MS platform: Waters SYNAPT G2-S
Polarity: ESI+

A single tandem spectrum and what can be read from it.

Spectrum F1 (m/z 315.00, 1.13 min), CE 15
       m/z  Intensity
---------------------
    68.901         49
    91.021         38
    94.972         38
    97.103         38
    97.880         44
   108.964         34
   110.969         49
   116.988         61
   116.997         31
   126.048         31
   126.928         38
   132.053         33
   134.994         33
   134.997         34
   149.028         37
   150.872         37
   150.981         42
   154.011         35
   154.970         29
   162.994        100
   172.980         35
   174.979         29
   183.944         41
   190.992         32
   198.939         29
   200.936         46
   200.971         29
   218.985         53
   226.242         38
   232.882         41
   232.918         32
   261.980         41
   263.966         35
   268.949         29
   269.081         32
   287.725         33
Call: Formula: undetermined. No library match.
